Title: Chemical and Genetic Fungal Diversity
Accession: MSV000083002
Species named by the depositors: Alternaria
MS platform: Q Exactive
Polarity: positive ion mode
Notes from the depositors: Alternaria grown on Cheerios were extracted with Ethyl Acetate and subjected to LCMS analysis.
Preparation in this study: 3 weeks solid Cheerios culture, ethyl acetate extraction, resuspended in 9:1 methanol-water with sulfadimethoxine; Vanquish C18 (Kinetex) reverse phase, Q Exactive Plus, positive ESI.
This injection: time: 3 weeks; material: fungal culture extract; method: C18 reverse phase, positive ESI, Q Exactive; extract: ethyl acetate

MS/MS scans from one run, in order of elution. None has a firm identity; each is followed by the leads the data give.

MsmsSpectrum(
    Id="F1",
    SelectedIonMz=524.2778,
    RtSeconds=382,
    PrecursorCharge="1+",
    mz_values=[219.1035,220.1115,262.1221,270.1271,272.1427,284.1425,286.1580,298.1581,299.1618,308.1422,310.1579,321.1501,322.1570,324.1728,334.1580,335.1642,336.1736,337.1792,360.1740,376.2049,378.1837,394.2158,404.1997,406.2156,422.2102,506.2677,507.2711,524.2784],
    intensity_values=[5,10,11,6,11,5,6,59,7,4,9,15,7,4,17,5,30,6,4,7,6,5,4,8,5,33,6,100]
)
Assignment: Ranked ion formulas (unconfirmed): C34H38NO4+, score 0.85; C26H42N3O6S+, score 0.15. If C34H38NO4+: fragment formulas: 506.2677 C34H36NO3+, 422.2102 C29H28NO2+, 406.2156 C29H28NO+, 404.1997 C29H26NO+, 394.2158 C28H28NO+, 378.1837 C27H24NO+, 376.2049 C28H26N+, 360.1740 C27H22N+, 336.1736 C25H22N+, 334.1580 C25H20N+, 310.1579 C23H20N+, 308.1422 C23H18N+, 298.1581 C22H20N+, 286.1580 C21H20N+, 284.1425 C21H18N+, 272.1427 C20H18N+, 270.1271 C20H16N+, 262.1221 C18H16NO+, 220.1115 C16H14N+. Losses from the precursor: H2O to 506.2677.

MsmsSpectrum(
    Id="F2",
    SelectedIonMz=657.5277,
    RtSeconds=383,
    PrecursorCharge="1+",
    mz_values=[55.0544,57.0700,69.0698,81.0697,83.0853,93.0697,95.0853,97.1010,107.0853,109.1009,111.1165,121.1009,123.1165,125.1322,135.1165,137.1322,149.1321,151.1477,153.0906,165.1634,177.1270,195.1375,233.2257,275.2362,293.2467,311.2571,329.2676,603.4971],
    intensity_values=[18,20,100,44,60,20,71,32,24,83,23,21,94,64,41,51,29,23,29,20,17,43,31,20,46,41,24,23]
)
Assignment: Ranked ion formulas (unconfirmed): C38H73O8+, score 0.80. The first would be C38H72O8 as [M+H]+. If C38H73O8+: fragments: 603.4971 C38H67O5+, 329.2676 C19H37O4+, 311.2571 C19H35O3+, 293.2467 C19H33O2+, 275.2362 C19H31O+, 233.2257 C17H29+, 195.1375 C12H19O2+, 177.1270 C12H17O+, 165.1634 C12H21+, 153.0906 C9H13O2+, 151.1477 C11H19+, 149.1321 C11H17+, 137.1322 C10H17+, 135.1165 C10H15+, 125.1322 C9H17+, 123.1165 C9H15+, 121.1009 C9H13+, 111.1165 C8H15+, 109.1009 C8H13+, 107.0853 C8H11+, 97.1010 C7H13+, 95.0853 C7H11+, 93.0697 C7H9+, 83.0853 C6H11+, 81.0697 C6H9+, 69.0698 C5H9+, 57.0700 C4H9+, 55.0544 C4H7+. Losses from the precursor: 3 H2O to 603.4971.

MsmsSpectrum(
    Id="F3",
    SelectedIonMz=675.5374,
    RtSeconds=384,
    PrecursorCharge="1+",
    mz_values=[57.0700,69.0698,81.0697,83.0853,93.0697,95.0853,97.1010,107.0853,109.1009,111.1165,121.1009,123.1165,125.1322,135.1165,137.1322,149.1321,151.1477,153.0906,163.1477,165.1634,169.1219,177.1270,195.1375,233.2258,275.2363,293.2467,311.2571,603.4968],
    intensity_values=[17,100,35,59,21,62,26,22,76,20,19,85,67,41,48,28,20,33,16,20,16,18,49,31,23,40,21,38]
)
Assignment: Ranked ion formulas (unconfirmed): C38H75O9+, score 0.35. Small ions: 169.1219 C10H17O2+, 165.1634 C12H21+, 163.1477 C12H19+, 151.1477 C11H19+, 149.1321 C11H17+, 137.1322 C10H17+, 135.1165 C10H15+, 125.1322 C9H17+, 123.1165 C9H15+, 121.1009 C9H13+, 111.1165 C8H15+, 109.1009 C8H13+, 107.0853 C8H11+, 97.1010 C7H13+, 95.0853 C7H11+, 93.0697 C7H9+, 83.0853 C6H11+, 81.0697 C6H9+, 69.0698 C5H9+, 57.0700 C4H9+.

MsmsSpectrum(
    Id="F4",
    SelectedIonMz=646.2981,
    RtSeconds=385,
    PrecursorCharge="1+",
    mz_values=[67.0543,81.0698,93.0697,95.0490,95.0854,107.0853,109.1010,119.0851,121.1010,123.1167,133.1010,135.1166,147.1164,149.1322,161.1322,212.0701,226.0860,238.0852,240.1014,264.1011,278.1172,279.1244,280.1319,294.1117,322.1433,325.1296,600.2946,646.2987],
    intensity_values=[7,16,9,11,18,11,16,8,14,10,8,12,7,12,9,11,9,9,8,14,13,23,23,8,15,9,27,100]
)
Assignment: Best ion formula, uncertain: C35H45NNaO9+. This ion alone may not settle the call. (p = 0.70).
Fragment ions: m/z 67.0543 C5H7+; m/z 81.0698 C6H9+; m/z 93.0697 C7H9+; m/z 95.0490 C6H7O+; m/z 95.0854 C7H11+; m/z 107.0853 C8H11+; m/z 109.1010 C8H13+; m/z 119.0851 C9H11+; m/z 121.1010 C9H13+; m/z 123.1167 C9H15+; m/z 133.1010 C10H13+; m/z 135.1166 C10H15+; m/z 147.1164 C11H15+; m/z 149.1322 C11H17+; m/z 161.1322 C12H17+; m/z 212.0701 C13H10NO2+; m/z 226.0860 C14H12NO2+; m/z 238.0852 C15H12NO2+; m/z 240.1014 C15H14NO2+; m/z 264.1011 C17H14NO2+; m/z 278.1172 C18H16NO2+; m/z 279.1244 C18H17NO2+•; m/z 280.1319 C18H18NO2+; m/z 294.1117 C18H16NO3+; m/z 322.1433 C20H20NO3+; m/z 325.1296 C19H19NO4+•; m/z 646.2987 C35H45NNaO9+ (precursor)

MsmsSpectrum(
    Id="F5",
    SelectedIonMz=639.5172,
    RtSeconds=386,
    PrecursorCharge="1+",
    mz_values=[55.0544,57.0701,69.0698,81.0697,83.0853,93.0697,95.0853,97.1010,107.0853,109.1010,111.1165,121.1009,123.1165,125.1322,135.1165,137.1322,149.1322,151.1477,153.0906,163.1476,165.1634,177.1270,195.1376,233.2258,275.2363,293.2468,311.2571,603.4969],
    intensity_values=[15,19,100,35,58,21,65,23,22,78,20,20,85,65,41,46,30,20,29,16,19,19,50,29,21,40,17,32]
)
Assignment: Best ion formula, uncertain: C38H71O7+. This ion alone may not settle the call. (p = 0.81).
Fragment ions: m/z 55.0544 C4H7+; m/z 57.0701 C4H9+; m/z 69.0698 C5H9+; m/z 81.0697 C6H9+; m/z 83.0853 C6H11+; m/z 93.0697 C7H9+; m/z 95.0853 C7H11+; m/z 97.1010 C7H13+; m/z 107.0853 C8H11+; m/z 109.1010 C8H13+; m/z 111.1165 C8H15+; m/z 121.1009 C9H13+; m/z 123.1165 C9H15+; m/z 125.1322 C9H17+; m/z 135.1165 C10H15+; m/z 137.1322 C10H17+; m/z 149.1322 C11H17+; m/z 151.1477 C11H19+; m/z 153.0906 C9H13O2+; m/z 163.1476 C12H19+; m/z 165.1634 C12H21+; m/z 177.1270 C12H17O+; m/z 195.1376 C12H19O2+; m/z 233.2258 C17H29+; m/z 275.2363 C19H31O+; m/z 293.2468 C19H33O2+; m/z 311.2571 C19H35O3+; m/z 603.4969 C38H67O5+ (2 H2O lost)

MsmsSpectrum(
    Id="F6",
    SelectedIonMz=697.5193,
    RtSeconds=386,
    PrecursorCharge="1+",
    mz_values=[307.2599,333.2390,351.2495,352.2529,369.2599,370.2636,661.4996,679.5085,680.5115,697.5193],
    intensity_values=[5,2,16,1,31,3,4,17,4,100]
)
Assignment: Ranked ion formulas (unconfirmed): C38H74NaO9+, score 0.64. The first would be C38H74O9 as [M+Na]+. If C38H74NaO9+: assigned ions: 679.5085 C38H72NaO8+, 369.2599 C19H38NaO5+, 351.2495 C19H36NaO4+, 333.2390 C19H34NaO3+, 307.2599 C18H36NaO2+. Losses from the precursor: H2O to 679.5085, 2 H2O to 661.4996.

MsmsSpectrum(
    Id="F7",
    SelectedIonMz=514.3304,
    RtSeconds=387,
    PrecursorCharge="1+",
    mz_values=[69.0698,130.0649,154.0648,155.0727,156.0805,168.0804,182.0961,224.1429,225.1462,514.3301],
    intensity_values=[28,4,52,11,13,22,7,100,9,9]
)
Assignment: Ranked ion formulas (unconfirmed): C34H44NO3+, score 0.88. If C34H44NO3+: fragment formulas: 224.1429 C16H18N+, 182.0961 C13H12N+, 168.0804 C12H10N+, 156.0805 C11H10N+, 154.0648 C11H8N+, 130.0649 C9H8N+, 69.0698 C5H9+.

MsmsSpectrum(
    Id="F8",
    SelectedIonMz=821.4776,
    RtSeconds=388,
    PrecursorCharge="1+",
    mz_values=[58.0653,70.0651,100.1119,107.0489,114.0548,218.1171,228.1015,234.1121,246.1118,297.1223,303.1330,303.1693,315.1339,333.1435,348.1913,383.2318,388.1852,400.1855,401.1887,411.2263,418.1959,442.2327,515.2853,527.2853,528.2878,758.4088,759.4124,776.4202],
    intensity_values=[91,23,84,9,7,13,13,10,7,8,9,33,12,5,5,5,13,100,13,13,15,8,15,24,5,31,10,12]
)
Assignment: Losses from the precursor: C2H7N to 776.4202. Small ions: 114.0548 C5H8NO2+, 107.0489 C7H7O+, 100.1119 C6H14N+, 70.0651 C4H8N+, 58.0653 C3H8N+. Commonly read as 70.0651 (proline immonium), though other structures fit.

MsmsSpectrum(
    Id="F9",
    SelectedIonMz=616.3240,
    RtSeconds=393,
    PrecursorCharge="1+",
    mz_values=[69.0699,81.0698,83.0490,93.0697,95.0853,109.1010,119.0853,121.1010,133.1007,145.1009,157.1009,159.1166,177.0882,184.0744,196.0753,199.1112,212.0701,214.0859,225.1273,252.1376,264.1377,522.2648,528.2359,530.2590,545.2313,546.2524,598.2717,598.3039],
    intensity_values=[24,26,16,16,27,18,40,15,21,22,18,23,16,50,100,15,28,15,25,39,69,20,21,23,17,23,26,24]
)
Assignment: Small ions: 159.1166 C12H15+, 157.1009 C12H13+, 145.1009 C11H13+, 133.1007 C10H13+, 121.1010 C9H13+, 119.0853 C9H11+, 109.1010 C8H13+, 95.0853 C7H11+, 93.0697 C7H9+, 83.0490 C5H7O+, 81.0698 C6H9+, 69.0699 C5H9+.

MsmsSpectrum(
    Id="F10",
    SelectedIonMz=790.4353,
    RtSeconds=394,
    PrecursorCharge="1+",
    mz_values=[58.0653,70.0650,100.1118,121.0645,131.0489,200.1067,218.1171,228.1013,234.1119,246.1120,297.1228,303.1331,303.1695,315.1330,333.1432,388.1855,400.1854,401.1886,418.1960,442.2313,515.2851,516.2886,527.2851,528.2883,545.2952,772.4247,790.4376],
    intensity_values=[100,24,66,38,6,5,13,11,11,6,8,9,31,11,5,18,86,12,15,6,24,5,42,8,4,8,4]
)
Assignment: Small ions: 121.0645 C8H9O+, 100.1118 C6H14N+, 70.0650 C4H8N+, 58.0653 C3H8N+. Commonly read as 70.0650 (proline immonium), though other structures fit.

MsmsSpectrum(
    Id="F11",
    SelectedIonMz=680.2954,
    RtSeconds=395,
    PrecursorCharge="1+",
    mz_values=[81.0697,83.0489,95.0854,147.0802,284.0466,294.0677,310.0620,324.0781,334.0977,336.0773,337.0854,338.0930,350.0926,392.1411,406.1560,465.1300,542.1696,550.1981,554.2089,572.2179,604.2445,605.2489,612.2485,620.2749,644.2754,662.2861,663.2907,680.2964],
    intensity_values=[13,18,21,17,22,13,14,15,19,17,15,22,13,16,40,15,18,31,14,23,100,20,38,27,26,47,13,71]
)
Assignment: Ranked ion formulas (unconfirmed): C36H43FN3O9+, score 0.76; C39H42N3O8+, score 0.17. The first would be C36H42FN3O9 as [M+H]+. If C36H43FN3O9+: fragment formulas: 662.2861 C36H41FN3O8+, 644.2754 C36H39FN3O7+, 620.2749 C34H39FN3O7+, 612.2485 C35H35FN3O6+, 604.2445 C33H35FN3O7+, 550.1981 C29H29FN3O7+, 465.1300 C21H22FN2O9+, 406.1560 C23H21FN3O3+, 338.0930 C18H13FN3O3+, 336.0773 C18H11FN3O3+, 324.0781 C17H11FN3O3+, 310.0620 C16H9FN3O3+, 284.0466 C14H7FN3O3+, 147.0802 C10H11O+, 95.0854 C7H11+, 83.0489 C5H7O+, 81.0697 C6H9+. Losses from the precursor: H2O to 662.2861, 2 H2O to 644.2754, C2H4O2 to 620.2749.

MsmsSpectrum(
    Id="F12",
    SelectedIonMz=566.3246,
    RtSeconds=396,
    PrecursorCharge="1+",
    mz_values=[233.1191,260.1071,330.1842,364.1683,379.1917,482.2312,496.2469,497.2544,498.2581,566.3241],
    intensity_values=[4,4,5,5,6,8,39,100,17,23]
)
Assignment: Ranked ion formulas (unconfirmed): C37H44NO4+, score 0.76; C29H48N3O6S+, score 0.11. The first would be C37H43NO4 as [M+H]+. If C37H44NO4+: peaks explained: 496.2469 C32H34NO4+, 482.2312 C31H32NO4+, 364.1683 C26H22NO+, 330.1842 C23H24NO+, 260.1071 C18H14NO+.

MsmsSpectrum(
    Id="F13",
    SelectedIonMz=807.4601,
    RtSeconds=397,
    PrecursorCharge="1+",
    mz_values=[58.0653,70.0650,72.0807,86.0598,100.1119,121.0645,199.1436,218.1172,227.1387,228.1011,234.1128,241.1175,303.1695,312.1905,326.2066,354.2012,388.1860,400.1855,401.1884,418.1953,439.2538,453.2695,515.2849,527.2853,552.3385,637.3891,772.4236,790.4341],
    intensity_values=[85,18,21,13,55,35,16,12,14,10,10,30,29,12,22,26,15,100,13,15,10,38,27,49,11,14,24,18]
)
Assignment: Losses from the precursor: NH3 to 790.4341, H2O + NH3 to 772.4236. Small ions: 121.0645 C8H9O+, 100.1119 C6H14N+, 86.0598 C4H8NO+, 72.0807 C4H10N+, 70.0650 C4H8N+, 58.0653 C3H8N+. Commonly read as 70.0650 (proline immonium), though other structures fit.

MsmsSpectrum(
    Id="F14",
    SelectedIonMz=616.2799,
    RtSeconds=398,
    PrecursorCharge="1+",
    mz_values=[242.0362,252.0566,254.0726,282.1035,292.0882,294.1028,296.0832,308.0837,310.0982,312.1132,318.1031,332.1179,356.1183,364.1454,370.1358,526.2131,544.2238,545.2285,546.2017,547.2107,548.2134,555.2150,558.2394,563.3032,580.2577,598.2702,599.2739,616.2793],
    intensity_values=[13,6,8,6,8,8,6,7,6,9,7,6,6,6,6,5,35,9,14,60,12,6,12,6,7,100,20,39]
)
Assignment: Ranked ion formulas (unconfirmed): C35H39FN3O6+, score 0.50; C33H41F3N3O3S+, score 0.50. Losses from the precursor: H2O to 598.2702.

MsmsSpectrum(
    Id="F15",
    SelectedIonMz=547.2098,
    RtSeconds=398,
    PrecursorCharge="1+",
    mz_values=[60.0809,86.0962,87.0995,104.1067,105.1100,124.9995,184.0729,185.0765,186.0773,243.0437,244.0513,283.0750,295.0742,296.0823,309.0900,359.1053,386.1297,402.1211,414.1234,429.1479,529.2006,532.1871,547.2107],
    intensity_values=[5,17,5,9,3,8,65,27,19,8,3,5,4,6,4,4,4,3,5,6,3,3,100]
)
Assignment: Small ions: 104.1067 C5H14NO+, 86.0962 C5H12N+, 60.0809 C3H10N+.

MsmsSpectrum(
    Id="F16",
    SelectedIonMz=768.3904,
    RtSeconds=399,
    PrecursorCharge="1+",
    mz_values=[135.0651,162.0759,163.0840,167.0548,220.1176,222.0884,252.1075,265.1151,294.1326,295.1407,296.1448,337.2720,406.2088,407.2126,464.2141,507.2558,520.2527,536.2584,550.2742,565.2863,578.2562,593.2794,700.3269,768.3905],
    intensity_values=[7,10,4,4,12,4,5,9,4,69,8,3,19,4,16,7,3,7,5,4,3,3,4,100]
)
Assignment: Small ions: 162.0759 C6H12NO4+, 135.0651 C5H11O4+.

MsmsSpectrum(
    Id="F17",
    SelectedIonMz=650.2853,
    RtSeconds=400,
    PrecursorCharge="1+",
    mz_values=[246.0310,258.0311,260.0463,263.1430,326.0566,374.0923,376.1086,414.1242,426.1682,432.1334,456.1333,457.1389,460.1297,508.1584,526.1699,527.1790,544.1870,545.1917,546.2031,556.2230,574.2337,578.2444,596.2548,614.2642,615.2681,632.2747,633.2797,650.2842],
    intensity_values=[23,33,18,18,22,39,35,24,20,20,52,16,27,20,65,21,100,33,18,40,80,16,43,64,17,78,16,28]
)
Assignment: Ranked ion formulas (unconfirmed): C38H40N3O7+, score 0.13. Losses from the precursor: H2O to 632.2747, 2 H2O to 614.2642, 3 H2O to 596.2548.

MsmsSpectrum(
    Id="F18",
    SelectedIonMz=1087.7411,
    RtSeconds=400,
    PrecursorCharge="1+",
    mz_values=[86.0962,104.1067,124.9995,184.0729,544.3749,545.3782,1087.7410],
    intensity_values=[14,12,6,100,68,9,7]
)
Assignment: The ion at 544.3749 would be the monomer if this is a proton-bound dimer. Small ions: 104.1067 C5H14NO+, 86.0962 C5H12N+.

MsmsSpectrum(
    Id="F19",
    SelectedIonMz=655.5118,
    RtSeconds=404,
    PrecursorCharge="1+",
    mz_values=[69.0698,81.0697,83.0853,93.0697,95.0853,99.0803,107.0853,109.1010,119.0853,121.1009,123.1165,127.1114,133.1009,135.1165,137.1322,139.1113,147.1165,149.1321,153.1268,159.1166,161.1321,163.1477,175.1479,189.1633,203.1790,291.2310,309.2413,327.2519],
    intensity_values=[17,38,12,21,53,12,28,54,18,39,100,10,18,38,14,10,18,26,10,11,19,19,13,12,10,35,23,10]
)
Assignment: Ranked ion formulas (unconfirmed): C38H71O8+, score 0.54. The first would be C38H70O8 as [M+H]+. If C38H71O8+: assigned ions: 327.2519 C19H35O4+, 309.2413 C19H33O3+, 291.2310 C19H31O2+, 203.1790 C15H23+, 189.1633 C14H21+, 175.1479 C13H19+, 163.1477 C12H19+, 161.1321 C12H17+, 159.1166 C12H15+, 153.1268 C10H17O+, 149.1321 C11H17+, 147.1165 C11H15+, 139.1113 C9H15O+, 137.1322 C10H17+, 135.1165 C10H15+, 133.1009 C10H13+, 127.1114 C8H15O+, 123.1165 C9H15+, 121.1009 C9H13+, 119.0853 C9H11+, 109.1010 C8H13+, 107.0853 C8H11+, 99.0803 C6H11O+, 95.0853 C7H11+, 93.0697 C7H9+, 83.0853 C6H11+, 81.0697 C6H9+, 69.0698 C5H9+.
